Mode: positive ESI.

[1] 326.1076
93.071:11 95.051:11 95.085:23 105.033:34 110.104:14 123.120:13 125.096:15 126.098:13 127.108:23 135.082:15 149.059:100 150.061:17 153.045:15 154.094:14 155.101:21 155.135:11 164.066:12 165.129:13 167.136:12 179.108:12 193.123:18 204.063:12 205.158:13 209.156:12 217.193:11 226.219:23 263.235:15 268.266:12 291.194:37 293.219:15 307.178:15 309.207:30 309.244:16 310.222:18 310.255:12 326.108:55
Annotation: Small ions: 165.129 C11H17O+, 93.071 C7H9+. Eluted at 5.6 min.

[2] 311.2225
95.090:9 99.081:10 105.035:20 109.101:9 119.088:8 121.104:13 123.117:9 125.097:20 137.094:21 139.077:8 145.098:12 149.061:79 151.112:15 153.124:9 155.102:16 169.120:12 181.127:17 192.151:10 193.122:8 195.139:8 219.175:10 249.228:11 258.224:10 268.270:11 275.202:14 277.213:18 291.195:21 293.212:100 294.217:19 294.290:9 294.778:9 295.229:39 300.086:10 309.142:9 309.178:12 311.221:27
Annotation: The ion is C18H31O4+. Eluted at 5.6 min.

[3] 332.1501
105.034:10[C7H5O+] 106.038:1 149.061:100[C9H9O2+ (loss of C9H13NO3)] 150.064:9 160.990:2 179.002:2 197.012:1 315.123:2
Annotation: [M+NH4]+ of C18H18O5; best candidate, uncertain: Diethylene glycol dibenzoate, O=C(OCCOCCOC(=O)c1ccccc1)c1ccccc1. Likely class: Benzene and substituted derivatives. Confidence 0.63. Eluted at 5.6 min.
Ranked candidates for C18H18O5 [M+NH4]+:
Diethylene glycol dibenzoate, O=C(OCCOCCOC(=O)c1ccccc1)c1ccccc1, p=63%
none of these, p=37%

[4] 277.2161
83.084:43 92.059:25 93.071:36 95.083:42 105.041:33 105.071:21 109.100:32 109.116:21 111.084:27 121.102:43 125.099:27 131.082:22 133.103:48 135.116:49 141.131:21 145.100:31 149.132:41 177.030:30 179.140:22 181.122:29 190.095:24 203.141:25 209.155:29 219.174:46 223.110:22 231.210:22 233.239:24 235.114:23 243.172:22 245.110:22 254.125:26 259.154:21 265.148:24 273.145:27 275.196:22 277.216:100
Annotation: The ion is C18H29O2+. Much of the strong signal is not assigned to this ion. Eluted at 5.7 min.

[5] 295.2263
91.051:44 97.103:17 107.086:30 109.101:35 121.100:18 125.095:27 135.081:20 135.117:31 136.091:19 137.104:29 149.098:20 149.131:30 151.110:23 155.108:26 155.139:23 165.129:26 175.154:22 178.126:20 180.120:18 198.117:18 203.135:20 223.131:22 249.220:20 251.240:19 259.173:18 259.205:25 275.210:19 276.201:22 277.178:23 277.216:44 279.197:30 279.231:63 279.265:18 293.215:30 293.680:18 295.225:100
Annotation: The ion is C18H31O3+. Eluted at 5.7 min.

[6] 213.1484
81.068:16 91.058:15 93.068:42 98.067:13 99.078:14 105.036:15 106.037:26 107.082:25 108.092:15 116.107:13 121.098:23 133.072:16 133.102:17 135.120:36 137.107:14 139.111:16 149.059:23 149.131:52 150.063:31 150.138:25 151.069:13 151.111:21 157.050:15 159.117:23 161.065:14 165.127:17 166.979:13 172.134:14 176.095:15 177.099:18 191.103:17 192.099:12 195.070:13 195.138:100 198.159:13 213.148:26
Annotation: The ion is C12H21O3+. Much of the strong signal is not assigned to this ion. Eluted at 5.5 min.

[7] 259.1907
75.000:7 81.069:8[C6H9+ (loss of C8H18O4)] 91.083:10 93.096:10 97.102:20[C7H13+ (loss of C7H14O4)] 99.081:24[C6H11O+ (loss of C8H16O3)] 100.083:9 107.090:9 113.096:9[C7H13O+ (loss of C7H14O3)] 125.096:36[C8H13O+ (loss of C6H14O3)] 126.095:9 128.047:7 135.081:10[C9H11O+ (loss of C5H16O3)] 137.137:8 139.116:10 141.091:9[C8H13O2+ (loss of C6H14O2)] 143.107:36[C8H15O2+ (loss of C6H12O2)] 153.089:19 154.994:7 163.097:8[C7H15O4+ (loss of C7H12)] 171.104:54 183.140:9 186.109:7 187.166:10 189.112:77[C9H17O4+ (loss of C5H10)] 190.117:24 191.116:7 191.120:8 197.049:9 200.129:8 213.189:8 217.108:9 241.179:24[C14H25O3+ (loss of H2O)] 242.153:9 242.185:7 259.191:100[C14H27O4+ (precursor)]
Annotation: Best ion formula, uncertain: C14H27O4+. Confidence 0.82. Eluted at 5.6 min.
Ranked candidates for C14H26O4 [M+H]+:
9-oxo-9-pentoxynonanoic acid, CCCCCOC(=O)CCCCCCCC(=O)O, p=14%
9-oxo-9-pentan-2-yloxynonanoic acid, CCCC(C)OC(=O)CCCCCCCC(=O)O, p=5%
9-oxo-9-pentan-3-yloxynonanoic acid, CCC(CC)OC(=O)CCCCCCCC(=O)O, p=4%
none of these, p=77%

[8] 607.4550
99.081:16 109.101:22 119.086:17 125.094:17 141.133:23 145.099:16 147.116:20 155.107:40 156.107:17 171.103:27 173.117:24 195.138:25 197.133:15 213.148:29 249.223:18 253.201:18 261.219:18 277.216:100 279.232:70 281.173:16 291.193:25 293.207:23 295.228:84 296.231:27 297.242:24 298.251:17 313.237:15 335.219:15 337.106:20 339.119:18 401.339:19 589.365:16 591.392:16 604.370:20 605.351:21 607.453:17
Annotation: Small ions: 119.086 C9H11+, 109.101 C8H13+. Eluted at 5.5 min.

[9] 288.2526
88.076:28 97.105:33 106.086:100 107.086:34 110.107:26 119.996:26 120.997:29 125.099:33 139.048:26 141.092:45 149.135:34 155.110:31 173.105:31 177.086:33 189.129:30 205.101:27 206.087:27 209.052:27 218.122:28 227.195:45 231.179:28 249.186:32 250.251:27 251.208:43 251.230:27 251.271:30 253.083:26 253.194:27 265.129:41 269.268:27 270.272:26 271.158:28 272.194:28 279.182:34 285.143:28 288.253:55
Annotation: The ion is C16H34NO3+. A better scan would help confirm this. Much of the strong signal is not assigned to this ion. Eluted at 5.5 min.

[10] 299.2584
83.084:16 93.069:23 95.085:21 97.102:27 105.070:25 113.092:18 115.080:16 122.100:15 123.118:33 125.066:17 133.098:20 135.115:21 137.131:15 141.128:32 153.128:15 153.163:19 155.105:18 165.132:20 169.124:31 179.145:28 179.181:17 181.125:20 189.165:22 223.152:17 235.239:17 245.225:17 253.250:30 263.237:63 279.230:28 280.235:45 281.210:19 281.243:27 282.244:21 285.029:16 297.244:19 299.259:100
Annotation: The ion is C18H35O3+. Eluted at 5.6 min.

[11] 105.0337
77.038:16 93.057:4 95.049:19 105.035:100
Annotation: Ion C7H5O+, likely [M+H]+ of C7H4O; structure open. Eluted at 5.6 min.

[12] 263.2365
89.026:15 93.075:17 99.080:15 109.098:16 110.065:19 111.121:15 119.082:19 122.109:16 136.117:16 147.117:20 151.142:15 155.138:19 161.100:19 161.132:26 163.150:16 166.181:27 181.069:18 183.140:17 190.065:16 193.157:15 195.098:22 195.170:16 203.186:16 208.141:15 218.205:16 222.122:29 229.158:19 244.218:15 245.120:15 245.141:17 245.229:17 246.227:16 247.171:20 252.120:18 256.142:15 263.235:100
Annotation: Best ion formula, uncertain: C18H31O+. A better scan would help confirm this. Much of the strong signal is not assigned to this ion. Eluted at 5.7 min.

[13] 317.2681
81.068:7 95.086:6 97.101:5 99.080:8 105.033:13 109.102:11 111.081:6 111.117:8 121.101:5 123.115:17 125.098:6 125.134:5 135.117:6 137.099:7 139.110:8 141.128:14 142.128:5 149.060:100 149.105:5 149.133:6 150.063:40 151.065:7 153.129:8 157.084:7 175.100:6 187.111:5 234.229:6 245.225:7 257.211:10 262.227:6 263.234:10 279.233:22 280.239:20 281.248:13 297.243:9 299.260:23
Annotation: Best ion formula, uncertain: C18H37O4+. A better scan would help confirm this. Eluted at 5.8 min.

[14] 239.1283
75.040:8 105.033:48[C7H5O+ (loss of C6H14O3)] 107.977:10 113.089:6 117.091:17[C6H13O2+ (loss of C7H6O2)] 125.099:6 132.058:9 133.088:8 135.174:6 146.837:7 160.115:7 160.989:9 161.019:9 163.077:100[C10H11O2+ (loss of C3H8O2)] 163.985:8 164.079:8 178.172:7 178.996:6 179.113:8 184.094:7 185.101:7 193.161:6 195.047:18 195.117:12 196.113:6 204.059:8 204.182:7 205.126:6 206.121:6 207.058:24 207.124:8 221.116:7[C13H17O3+ (loss of H2O)] 221.190:7 223.199:7 227.068:6 236.029:7
Annotation: Ion C13H19O4+, likely [M+H]+ of C13H18O4; structure open. Confidence 0.82. Eluted at 5.5 min.
Ranked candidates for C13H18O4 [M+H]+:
1-(2-hydroxypropoxy)propan-2-yl benzoate, CC(O)COCC(C)OC(=O)c1ccccc1, p=38%
1-(1-hydroxypropan-2-yloxy)propan-2-yl benzoate, CC(CO)OCC(C)OC(=O)c1ccccc1, p=8%
none of these, p=54%

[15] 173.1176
78.885:5 81.071:9[C6H9+ (loss of C3H8O3)] 83.084:7[C6H11+ (loss of C3H6O3)] 85.005:8 87.054:6 91.056:8 93.072:6 94.076:8 95.086:10[C7H11+ (loss of C2H6O3)] 99.088:7 99.104:3 105.037:10 109.101:55[C8H13+ (loss of CH2O2 + H2O)] 110.110:13 111.018:5 111.084:9 112.083:10 114.092:12 115.090:7 116.054:10 117.056:9 119.087:24[C9H11+ (loss of 3 H2O)] 127.113:9[C8H15O+ (loss of CH2O2)] 137.098:7[C9H13O+ (loss of 2 H2O)] 138.100:8 143.003:5 145.913:3 150.013:2 155.107:100[C9H15O2+ (loss of H2O)] 155.149:6 156.105:8 157.090:7 173.118:96[C9H17O3+ (precursor)]
Annotation: Ion C9H17O3+, likely [M+H]+ of C9H16O3; structure open. Confidence 0.89. Eluted at 5.5 min.

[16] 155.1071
81.071:7[C6H9+ (loss of C3H6O2)] 83.087:6[C6H11+ (loss of C3H4O2)] 84.088:7 85.065:9[C5H9O+ (loss of C4H6O)] 91.055:8[C7H7+ (loss of C2H8O2)] 93.069:7[C7H9+ (loss of C2H6O2)] 95.084:7 97.066:4 105.034:9 107.086:13[C8H11+ (loss of CH4O2)] 108.086:6 109.101:100[C8H13+ (loss of CH2O2)] 110.105:16 110.865:5 119.085:21[C9H11+ (loss of 2 H2O)] 120.091:5 127.106:3 137.107:4 143.038:8 143.055:9 155.105:11[C9H15O2+ (precursor)]
Annotation: Ion C9H15O2+, likely [M+H]+ of C9H14O2; structure open. Confidence 0.70. Eluted at 5.5 min.

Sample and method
Organism: Homo sapiens
MS platform: maXis (Bruker Daltonics maXis series)
Preparation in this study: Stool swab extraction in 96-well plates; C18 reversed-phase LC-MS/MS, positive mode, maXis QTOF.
Material: human stool
Title: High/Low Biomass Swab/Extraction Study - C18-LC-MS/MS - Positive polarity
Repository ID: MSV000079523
